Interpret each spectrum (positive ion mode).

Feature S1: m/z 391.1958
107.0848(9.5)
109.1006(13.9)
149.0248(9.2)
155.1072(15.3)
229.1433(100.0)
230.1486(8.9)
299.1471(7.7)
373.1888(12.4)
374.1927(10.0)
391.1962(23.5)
Losses from the precursor: C6H10O5 to 229.1433. By mass alone: 155.1072 C9H15O2+, 109.1006 C8H13+, 107.0848 C8H11+. Retention time: 2.8 min.

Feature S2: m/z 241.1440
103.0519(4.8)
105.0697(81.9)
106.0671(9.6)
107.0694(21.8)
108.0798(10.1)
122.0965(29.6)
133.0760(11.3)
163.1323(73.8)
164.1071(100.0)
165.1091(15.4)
By mass alone: 163.1323 C8H19O3+, 133.0760 C8H9N2+, 122.0965 C8H12N+, 107.0694 C4H11O3+, 105.0697 C8H9+. Retention time: 2.8 min.

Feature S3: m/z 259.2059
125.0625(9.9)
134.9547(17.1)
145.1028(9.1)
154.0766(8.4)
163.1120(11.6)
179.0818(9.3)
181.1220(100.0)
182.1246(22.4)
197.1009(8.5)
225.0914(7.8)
By mass alone: 163.1120 C11H15O+. Retention time: 3.2 min.

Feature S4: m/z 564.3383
133.1033(17.8)
159.1159(19.4) (C12H15+)
257.1890(19.1) (C18H25O+)
259.2068(17.5) (C18H27O+)
269.1725(24.1)
275.2000(39.3) (C18H27O2+)
349.2377(100.0)
350.2408(22.4)
351.2533(59.2) (C21H35O4+)
385.2130(19.7)
Ion C27H50NO11+, likely [M+NH4]+ of C27H46O11; structure open. A better scan would help confirm this. Retention time: 3.3 min.

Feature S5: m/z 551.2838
145.0472(6.7) (C4H10NaO4+)
257.1941(6.6)
272.1266(5.7) (C13H20O6+•)
309.2070(9.2) (C18H29O4+)
349.2345(6.4) (C19H34NaO4+)
350.2411(5.9)
351.2520(11.9)
367.2601(7.0) (C23H36NaO2+)
549.2654(5.0)
551.2811(100.0) (C27H44NaO10+ precursor)
Ion C27H44NaO10+, likely [M+Na]+ of C27H44O10; structure open. Another ion of the same compound would help confirm this. Retention time: 3.3 min.

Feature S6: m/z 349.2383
119.0854(20.4) (C9H11+)
131.0854(14.8) (C10H11+)
147.1166(17.1) (C11H15+)
159.1170(19.6) (C12H15+)
257.1933(19.8)
259.2053(15.7) (C18H27O+ (loss of C3H6O3))
275.2002(20.7) (C18H27O2+ (loss of C3H6O2))
276.1997(12.6)
347.1849(21.4)
349.2375(100.0) (C21H33O4+ precursor)
Ion formula C21H33O4+; adduct and structure open. Retention time: 3.3 min.

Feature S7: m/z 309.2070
117.0685(21.1)
119.0859(12.9) (C9H11+)
121.1013(9.8) (C9H13+)
131.0864(11.5) (C10H11+)
199.1467(18.4) (C15H19+)
217.1584(18.0) (C15H21O+ (loss of C3H8O3))
218.1636(9.2)
235.1693(21.0) (C15H23O2+ (loss of C3H6O2))
291.1951(23.6) (C18H27O3+ (loss of H2O))
309.2058(100.0) (C18H29O4+ precursor)
Ion formula C18H29O4+; adduct and structure open. A better scan would help confirm this. Retention time: 3.3 min.

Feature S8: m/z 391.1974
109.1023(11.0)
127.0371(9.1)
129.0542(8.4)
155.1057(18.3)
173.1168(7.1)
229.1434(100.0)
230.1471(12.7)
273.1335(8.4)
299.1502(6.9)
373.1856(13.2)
Losses from the precursor: H2O to 373.1856, C6H10O5 to 229.1434. Tentative formulas, best first: C19H27N4O5+, score 0.19. Retention time: 3.4 min.

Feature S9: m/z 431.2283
107.0838(9.8)
149.1320(16.0) (C11H17+)
159.1171(21.9) (C12H15+)
177.1274(21.3) (C12H17O+)
195.1423(8.7)
269.1737(100.0) (C15H25O4+)
270.1762(19.6)
288.1391(10.1)
353.1955(8.5) (C19H29O6+ (loss of C2H6O3))
415.2319(8.4)
Tentative composition C21H35O9+. Retention time: 3.4 min.

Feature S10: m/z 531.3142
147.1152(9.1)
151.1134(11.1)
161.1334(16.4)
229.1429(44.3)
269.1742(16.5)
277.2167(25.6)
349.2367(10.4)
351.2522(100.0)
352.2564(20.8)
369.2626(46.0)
Losses from the precursor: C6H10O5 to 369.2626, C6H12O6 to 351.2522. By mass alone: 161.1334 C12H17+. Retention time: 3.6 min.

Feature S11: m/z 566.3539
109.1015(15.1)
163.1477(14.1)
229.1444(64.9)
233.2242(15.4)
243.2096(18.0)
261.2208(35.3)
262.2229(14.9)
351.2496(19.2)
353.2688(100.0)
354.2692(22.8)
By mass alone: 163.1477 C12H19+, 109.1015 C8H13+. Retention time: 3.6 min.

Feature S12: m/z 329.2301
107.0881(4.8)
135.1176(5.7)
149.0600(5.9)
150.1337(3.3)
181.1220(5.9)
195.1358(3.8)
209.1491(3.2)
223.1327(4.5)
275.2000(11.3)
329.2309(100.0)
By mass alone: 135.1176 C10H15+. Retention time: 3.7 min.

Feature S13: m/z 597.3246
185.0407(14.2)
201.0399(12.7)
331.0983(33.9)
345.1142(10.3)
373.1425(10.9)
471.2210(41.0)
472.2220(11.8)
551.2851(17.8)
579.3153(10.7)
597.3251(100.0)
Losses from the precursor: H2O to 579.3153. Tentative formulas, best first: C36H42FN4O3+, score 0.12. Retention time: 3.8 min.

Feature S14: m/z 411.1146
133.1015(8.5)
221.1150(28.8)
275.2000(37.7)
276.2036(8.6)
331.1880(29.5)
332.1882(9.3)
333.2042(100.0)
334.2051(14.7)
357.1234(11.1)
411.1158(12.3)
By mass alone: 133.1015 C10H13+. Retention time: 4.0 min.

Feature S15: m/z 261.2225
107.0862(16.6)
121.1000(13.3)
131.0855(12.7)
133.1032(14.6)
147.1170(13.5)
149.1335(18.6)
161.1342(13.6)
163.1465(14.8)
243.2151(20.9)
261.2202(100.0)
Tentative composition C18H29O+. May be an in-source fragment. Retention time: 4.7 min.

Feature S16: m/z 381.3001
121.1010(12.7) (C9H13+)
131.0886(11.7)
135.1171(20.5) (C10H15+)
145.1021(12.1) (C11H13+)
271.1542(27.8)
271.2438(13.2)
289.2525(100.0) (C20H33O+ (loss of C3H8O3))
290.2548(18.7)
363.2886(17.0) (C23H39O3+ (loss of H2O))
381.3014(46.2) (C23H41O4+ precursor)
Ion C23H41O4+, likely [M+H]+ of C23H40O4; structure open. A better scan would help confirm this. Retention time: 6.0 min.

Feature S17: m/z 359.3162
95.0865(9.6) (C7H11+)
109.1022(12.0) (C8H13+)
123.1171(11.9) (C9H15+)
185.1331(8.8)
249.2608(14.0)
267.2697(40.5) (C18H35O+ (loss of C3H8O3))
268.2693(12.8)
285.2785(20.6) (C18H37O2+ (loss of C3H6O2))
341.3051(100.0) (C21H41O3+ (loss of H2O))
342.3093(19.5)
Probably MG 18:0, C21H42O4, as [M+H]+. Retention time: 7.0 min.

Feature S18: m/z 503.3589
97.0270(8.4)
109.1006(5.0) (C8H13+)
127.0388(5.5) (C6H7O3+)
183.0649(5.3) (C9H11O4+)
201.0798(5.4)
267.2683(18.5) (C18H35O+)
341.3048(41.4) (C21H41O3+)
342.3112(11.5)
467.3387(5.0) (C27H47O6+ (loss of 2 H2O))
503.3603(100.0) (C27H51O8+ precursor)
Tentatively the lipid MGMG O-18:2 (C27H50O8, [M+H]+). Retention time: 7.0 min.

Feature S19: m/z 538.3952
267.2687(19.3) (C18H35O+)
268.2715(8.6)
280.1611(4.4)
285.2793(5.2) (C18H37O2+)
341.3044(79.9) (C21H41O3+)
342.3058(19.0)
343.3206(8.2) (C21H43O3+)
359.3153(100.0) (C21H43O4+)
360.3203(27.6)
361.3295(5.8) (C21H45O4+)
Tentatively the lipid MGMG 18:0 (C27H52O9, [M+NH4]+). Retention time: 7.2 min.

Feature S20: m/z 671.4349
147.1163(18.0) (C11H15+)
207.1376(9.9) (C13H19O2+)
281.1754(38.8) (C16H25O4+)
282.1757(12.9)
285.2432(24.4) (C17H33O3+)
413.1754(8.6)
491.3733(100.0) (C30H51O5+)
492.3742(38.5)
493.3792(22.1)
669.4184(26.0)
Tentative composition C36H63O11+. Retention time: 7.9 min.

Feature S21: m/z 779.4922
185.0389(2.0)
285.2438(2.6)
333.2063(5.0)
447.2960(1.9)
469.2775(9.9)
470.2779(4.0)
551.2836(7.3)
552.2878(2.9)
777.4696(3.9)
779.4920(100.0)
Unknown. Retention time: 8.4 min.

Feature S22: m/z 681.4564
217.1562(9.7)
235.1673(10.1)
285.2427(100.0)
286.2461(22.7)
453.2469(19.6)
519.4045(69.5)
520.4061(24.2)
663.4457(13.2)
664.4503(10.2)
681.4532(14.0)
Losses from the precursor: H2O to 663.4457, C6H10O5 to 519.4045. Retention time: 9.1 min.

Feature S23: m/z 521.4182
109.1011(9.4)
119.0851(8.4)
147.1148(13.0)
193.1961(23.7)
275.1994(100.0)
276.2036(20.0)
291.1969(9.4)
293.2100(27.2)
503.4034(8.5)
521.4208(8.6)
By mass alone: 119.0851 C9H11+, 109.1011 C8H13+. Tentative formulas, best first: C30H58NaO5+, score 0.09. Retention time: 9.2 min.

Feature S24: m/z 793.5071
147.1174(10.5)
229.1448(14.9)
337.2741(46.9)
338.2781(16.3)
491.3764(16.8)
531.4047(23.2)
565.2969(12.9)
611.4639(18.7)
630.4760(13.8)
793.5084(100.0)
By mass alone: 147.1174 C11H15+. Retention time: 9.4 min.

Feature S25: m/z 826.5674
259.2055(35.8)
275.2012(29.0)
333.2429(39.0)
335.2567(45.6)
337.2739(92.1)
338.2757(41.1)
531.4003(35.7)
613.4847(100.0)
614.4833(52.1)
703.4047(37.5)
Unknown. Retention time: 9.4 min.

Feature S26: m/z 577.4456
149.0945(16.8)
163.1125(14.1) (C11H15O+)
275.2003(15.7) (C18H27O2+)
285.2416(100.0) (C17H33O3+)
286.2475(29.5)
287.2486(7.9)
349.2384(39.7) (C21H33O4+)
351.2471(7.6)
559.4349(55.7) (C35H59O5+ (loss of H2O))
560.4393(19.5)
Tentative composition C35H61O6+. Retention time: 9.8 min.

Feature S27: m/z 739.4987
149.0972(17.1)
275.2046(35.2)
285.2440(100.0) (C17H33O3+)
286.2452(23.8)
349.2358(23.8) (C21H33O4+)
559.4339(42.9) (C35H59O5+)
560.4370(19.9)
577.4442(53.2) (C35H61O6+)
579.4508(16.6)
739.5015(20.8) (C41H71O11+ precursor)
Tentative composition C41H71O11+. Retention time: 9.8 min.

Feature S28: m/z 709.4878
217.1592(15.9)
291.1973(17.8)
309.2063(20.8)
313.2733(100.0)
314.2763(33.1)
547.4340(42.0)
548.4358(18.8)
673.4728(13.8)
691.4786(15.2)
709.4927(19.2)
Losses from the precursor: H2O to 691.4786, C6H10O5 to 547.4340. Retention time: 9.9 min.

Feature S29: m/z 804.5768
261.2202(10.2) (C18H29O+)
285.2418(14.5) (C17H33O3+)
301.1405(11.6) (C11H26O7P+)
313.2722(33.5) (C19H37O3+)
335.2561(9.4) (C21H35O3+)
413.2665(100.0)
414.2685(22.9)
467.3742(14.2) (C28H51O5+)
479.3728(13.6) (C29H51O5+)
591.4998(20.4) (C37H67O5+)
Tentative composition C43H83NO10P+. This spectrum alone may not be enough to confirm it. Retention time: 10.3 min.

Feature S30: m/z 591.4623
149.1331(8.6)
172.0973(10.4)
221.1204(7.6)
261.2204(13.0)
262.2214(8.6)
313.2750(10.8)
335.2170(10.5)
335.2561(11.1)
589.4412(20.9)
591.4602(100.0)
Tentative composition C36H63O6+. Retention time: 10.3 min.

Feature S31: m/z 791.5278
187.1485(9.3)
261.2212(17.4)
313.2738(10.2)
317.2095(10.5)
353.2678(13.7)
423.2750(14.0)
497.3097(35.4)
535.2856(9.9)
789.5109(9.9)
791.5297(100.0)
Not annotated. Retention time: 10.5 min.

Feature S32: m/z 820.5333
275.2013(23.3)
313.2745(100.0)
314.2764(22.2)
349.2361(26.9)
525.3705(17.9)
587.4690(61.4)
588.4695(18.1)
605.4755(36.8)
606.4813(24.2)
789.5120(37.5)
Not annotated. Retention time: 10.6 min.

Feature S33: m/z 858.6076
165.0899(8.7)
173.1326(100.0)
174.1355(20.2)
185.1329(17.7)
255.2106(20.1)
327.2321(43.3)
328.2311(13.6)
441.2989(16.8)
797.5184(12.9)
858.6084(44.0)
By mass alone: 173.1326 C13H17+. Retention time: 10.8 min.

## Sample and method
Organism or sample type: Cyanobacteria
Instrument: maXis
Study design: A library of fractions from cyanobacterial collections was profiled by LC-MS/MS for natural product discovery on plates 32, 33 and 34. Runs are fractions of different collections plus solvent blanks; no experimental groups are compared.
Dataset: Cyanobacteria Plate 32 33 34
Repository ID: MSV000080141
